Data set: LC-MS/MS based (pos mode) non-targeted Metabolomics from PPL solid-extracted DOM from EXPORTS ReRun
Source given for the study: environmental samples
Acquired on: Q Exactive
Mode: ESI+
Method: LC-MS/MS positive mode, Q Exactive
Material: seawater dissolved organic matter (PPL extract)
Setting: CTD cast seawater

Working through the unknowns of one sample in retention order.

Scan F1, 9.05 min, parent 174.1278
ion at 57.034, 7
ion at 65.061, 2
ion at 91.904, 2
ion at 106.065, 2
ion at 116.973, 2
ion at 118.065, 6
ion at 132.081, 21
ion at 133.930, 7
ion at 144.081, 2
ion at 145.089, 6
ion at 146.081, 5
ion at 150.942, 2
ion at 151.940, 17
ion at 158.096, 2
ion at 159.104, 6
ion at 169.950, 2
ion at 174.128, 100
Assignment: [M+H]+ of C12H15N, probably 2,2,4-Trimethyl-1,2-dihydroquinoline, CC1=CC(C)(C)Nc2ccccc21. Confidence 0.80.
Annotated peaks: 106.065 = C7H8N+ loss of C5H8; 118.065 = C8H8N+ loss of C4H8; 132.081 = C9H10N+ loss of C3H6; 144.081 = C10H10N+ loss of C2H6; 145.089 = C10H11N+•; 158.096 = C11H12N+ loss of CH4; 159.104 = C11H13N+•; 174.128 = precursor
Chance of each structure for C12H15N [M+H]+: 2,2,4-Trimethyl-1,2-dihydroquinoline, CC1=CC(C)(C)Nc2ccccc21 80%; none of these 20%

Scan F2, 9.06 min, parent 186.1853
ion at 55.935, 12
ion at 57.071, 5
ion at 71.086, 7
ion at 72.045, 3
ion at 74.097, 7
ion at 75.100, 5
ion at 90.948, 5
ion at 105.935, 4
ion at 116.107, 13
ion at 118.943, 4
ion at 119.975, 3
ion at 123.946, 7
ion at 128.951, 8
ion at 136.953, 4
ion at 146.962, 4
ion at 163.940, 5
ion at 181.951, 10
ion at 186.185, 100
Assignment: Ion C11H24NO+, likely [M+H]+ of C11H23NO; structure open.

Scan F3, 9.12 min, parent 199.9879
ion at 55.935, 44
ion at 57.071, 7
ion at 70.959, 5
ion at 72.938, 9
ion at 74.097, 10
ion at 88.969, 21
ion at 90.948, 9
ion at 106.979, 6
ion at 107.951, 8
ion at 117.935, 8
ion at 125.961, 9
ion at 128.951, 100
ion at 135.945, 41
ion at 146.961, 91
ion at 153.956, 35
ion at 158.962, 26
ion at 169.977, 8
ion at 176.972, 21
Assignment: Reads as inorganic or metal-containing ion. Confidence 0.80.

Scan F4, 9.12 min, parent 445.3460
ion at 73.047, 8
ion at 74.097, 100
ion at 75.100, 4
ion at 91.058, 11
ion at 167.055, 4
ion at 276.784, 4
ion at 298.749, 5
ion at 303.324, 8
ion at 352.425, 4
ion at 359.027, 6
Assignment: Tentative formulas, best first: C24H49N2O3S+ 0.17. Fragments with one fitting formula: 74.097 C4H12N+.

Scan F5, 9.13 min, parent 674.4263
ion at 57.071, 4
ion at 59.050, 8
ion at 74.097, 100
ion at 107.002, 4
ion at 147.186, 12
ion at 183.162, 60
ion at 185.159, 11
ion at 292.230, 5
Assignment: Tentative formulas, best first: C38H60NO9+ 0.32. Fragments with one fitting formula: 74.097 C4H12N+.

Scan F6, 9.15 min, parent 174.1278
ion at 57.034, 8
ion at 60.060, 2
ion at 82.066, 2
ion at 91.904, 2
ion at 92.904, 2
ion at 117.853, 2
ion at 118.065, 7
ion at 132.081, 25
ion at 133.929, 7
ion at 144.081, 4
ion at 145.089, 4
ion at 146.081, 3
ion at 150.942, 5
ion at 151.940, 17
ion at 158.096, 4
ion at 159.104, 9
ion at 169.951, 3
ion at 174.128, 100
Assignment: [M+H]+ of C12H15N, probably 2,2,4-Trimethyl-1,2-dihydroquinoline, CC1=CC(C)(C)Nc2ccccc21. Class: Quinolines and derivatives. Confidence 0.81.
Annotated peaks: 82.066 = C5H8N+ loss of C7H8; 118.065 = C8H8N+ loss of C4H8; 132.081 = C9H10N+ loss of C3H6; 144.081 = C10H10N+ loss of C2H6; 145.089 = C10H11N+•; 158.096 = C11H12N+ loss of CH4; 159.104 = C11H13N+•; 174.128 = precursor
Chance of each structure for C12H15N [M+H]+: 2,2,4-Trimethyl-1,2-dihydroquinoline, CC1=CC(C)(C)Nc2ccccc21 81%; none of these 19%

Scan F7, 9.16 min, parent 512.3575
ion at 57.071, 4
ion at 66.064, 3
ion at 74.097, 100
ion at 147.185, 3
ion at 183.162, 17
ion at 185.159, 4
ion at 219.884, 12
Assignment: Tentative formulas, best first: C28H50NO7+ 0.26. Fragments with one fitting formula: 74.097 C4H12N+.

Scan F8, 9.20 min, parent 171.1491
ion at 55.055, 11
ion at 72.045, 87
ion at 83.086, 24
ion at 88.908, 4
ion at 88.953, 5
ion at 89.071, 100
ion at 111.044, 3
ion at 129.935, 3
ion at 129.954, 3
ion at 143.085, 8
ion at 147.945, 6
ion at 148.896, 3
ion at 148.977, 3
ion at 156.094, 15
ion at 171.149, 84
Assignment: Ion C9H19N2O+, likely [M+H]+ of C9H18N2O; structure open. Confidence 0.89.
Annotated peaks: 55.055 = C4H7+; 72.045 = C3H6NO+ loss of C6H13N; 83.086 = C6H11+ loss of C3H8N2O; 89.071 = C3H9N2O+ loss of C6H10; 171.149 = precursor
Chance of each structure for C9H18N2O [M+H]+: 3-Cyclohexyl-1,1-dimethylurea, CN(C)C(=O)NC1CCCCC1 14%; none of these 86%

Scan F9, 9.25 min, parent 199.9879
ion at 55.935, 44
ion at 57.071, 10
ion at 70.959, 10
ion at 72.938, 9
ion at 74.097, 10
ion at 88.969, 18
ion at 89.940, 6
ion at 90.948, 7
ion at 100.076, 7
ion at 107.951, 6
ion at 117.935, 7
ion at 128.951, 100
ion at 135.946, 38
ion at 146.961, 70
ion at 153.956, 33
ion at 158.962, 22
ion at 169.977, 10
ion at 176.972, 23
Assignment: Reads as inorganic or metal-containing ion. Confidence 0.80.

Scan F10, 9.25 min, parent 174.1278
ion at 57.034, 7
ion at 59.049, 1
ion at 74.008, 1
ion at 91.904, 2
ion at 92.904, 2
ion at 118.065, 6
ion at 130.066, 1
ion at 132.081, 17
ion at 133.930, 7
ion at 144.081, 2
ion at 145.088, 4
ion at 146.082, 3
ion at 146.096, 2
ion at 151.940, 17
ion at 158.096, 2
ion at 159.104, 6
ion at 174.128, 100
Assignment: Composition C12H16N+; not identified further.

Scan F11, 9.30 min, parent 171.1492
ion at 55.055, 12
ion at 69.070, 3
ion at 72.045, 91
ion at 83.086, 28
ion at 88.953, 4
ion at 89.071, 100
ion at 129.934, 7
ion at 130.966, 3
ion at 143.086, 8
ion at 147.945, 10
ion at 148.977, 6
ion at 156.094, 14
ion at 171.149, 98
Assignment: [M+H]+ of C9H18N2O; best candidate, uncertain: 3-Cyclohexyl-1,1-dimethylurea, CN(C)C(=O)NC1CCCCC1. Confidence 0.55.
Annotated peaks: 55.055 = C4H7+; 72.045 = C3H6NO+ loss of C6H13N; 83.086 = C6H11+ loss of C3H8N2O; 89.071 = C3H9N2O+ loss of C6H10; 171.149 = precursor
Chance of each structure for C9H18N2O [M+H]+: 3-Cyclohexyl-1,1-dimethylurea, CN(C)C(=O)NC1CCCCC1 55%; none of these 45%

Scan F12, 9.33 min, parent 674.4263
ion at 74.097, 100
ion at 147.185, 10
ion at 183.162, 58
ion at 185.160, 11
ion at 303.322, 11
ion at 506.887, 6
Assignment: Tentative formulas, best first: C38H60NO9+ 0.31. Fragments with one fitting formula: 74.097 C4H12N+.

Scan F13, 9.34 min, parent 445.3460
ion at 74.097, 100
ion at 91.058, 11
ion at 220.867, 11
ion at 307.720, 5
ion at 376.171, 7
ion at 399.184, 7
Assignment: Tentative formulas, best first: C24H49N2O3S+ 0.15. Fragments with one fitting formula: 74.097 C4H12N+.

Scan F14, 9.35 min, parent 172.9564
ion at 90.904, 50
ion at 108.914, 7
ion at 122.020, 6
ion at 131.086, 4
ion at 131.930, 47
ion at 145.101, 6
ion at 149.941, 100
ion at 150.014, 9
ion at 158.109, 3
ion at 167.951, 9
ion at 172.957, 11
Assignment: Reads as inorganic or metal-containing ion. Confidence 0.80.

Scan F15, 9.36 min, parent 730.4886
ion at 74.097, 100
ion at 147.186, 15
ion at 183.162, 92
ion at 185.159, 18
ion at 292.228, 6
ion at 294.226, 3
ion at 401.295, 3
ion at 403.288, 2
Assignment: Tentative formulas, best first: C42H68NO9+ 0.50. Fragments with one fitting formula: 74.097 C4H12N+.

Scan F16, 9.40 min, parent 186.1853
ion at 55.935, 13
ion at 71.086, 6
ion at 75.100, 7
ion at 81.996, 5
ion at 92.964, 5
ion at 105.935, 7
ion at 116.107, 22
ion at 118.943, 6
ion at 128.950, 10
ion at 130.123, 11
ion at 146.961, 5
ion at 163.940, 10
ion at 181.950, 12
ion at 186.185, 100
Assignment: Ion C11H24NO+, likely [M+H]+ of C11H23NO; structure open.

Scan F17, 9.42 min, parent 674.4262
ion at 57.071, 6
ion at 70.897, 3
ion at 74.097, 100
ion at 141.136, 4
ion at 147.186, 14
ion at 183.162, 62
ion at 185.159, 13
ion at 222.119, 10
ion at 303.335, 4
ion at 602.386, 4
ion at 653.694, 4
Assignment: Tentative formulas, best first: C38H60NO9+ 0.47. Fragments with one fitting formula: 74.097 C4H12N+.

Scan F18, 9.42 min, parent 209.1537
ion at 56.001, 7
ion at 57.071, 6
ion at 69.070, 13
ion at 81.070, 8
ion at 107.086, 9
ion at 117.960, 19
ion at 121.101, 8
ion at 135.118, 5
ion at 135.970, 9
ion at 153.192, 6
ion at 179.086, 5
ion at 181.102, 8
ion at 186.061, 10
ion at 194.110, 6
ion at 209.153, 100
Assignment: Composition C13H21O2+; not identified further. This scan alone may not settle the call.

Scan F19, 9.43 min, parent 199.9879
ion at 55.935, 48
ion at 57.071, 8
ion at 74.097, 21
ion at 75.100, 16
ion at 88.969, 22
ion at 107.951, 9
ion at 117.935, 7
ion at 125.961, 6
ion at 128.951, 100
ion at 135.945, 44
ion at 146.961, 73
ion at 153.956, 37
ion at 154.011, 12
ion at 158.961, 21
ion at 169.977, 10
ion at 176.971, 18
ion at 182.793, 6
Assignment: Reads as inorganic or metal-containing ion. Confidence 0.80.

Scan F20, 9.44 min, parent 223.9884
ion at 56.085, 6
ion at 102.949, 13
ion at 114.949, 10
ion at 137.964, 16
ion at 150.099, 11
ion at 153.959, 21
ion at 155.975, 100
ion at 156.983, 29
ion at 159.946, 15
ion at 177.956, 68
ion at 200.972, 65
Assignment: Reads as inorganic or metal-containing ion. Confidence 0.80.

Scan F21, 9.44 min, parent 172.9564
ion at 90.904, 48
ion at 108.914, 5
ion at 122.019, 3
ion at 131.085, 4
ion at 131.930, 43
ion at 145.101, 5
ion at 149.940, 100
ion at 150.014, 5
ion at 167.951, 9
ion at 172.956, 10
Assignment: Reads as inorganic or metal-containing ion. Confidence 0.80.

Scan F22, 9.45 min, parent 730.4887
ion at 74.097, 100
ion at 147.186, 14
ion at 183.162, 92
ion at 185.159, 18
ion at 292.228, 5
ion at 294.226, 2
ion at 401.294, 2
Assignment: Tentative formulas, best first: C42H68NO9+ 0.64. The first would be C42H67NO9 as [M+H]+. Assuming C42H68NO9+: fragments: 292.228 C18H30NO2+, 74.097 C4H12N+.

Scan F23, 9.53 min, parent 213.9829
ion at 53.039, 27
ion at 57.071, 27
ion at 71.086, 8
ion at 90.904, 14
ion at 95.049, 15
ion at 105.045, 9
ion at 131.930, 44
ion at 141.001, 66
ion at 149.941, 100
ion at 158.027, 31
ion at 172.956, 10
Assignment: Reads as inorganic or metal-containing ion. This scan alone may not settle the call. Confidence 0.78.

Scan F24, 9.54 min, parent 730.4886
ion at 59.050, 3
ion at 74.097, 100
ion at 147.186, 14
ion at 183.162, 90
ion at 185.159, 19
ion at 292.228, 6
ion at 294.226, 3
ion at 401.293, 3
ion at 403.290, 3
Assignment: Tentative formulas, best first: C42H68NO9+ 0.43. Fragments with one fitting formula: 74.097 C4H12N+.

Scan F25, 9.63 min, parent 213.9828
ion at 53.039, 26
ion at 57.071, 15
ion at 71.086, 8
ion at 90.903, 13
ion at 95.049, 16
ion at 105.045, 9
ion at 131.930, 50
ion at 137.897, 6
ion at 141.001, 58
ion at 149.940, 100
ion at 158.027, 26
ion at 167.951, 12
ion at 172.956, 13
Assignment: Reads as inorganic or metal-containing ion. This scan alone may not settle the call. Confidence 0.78.
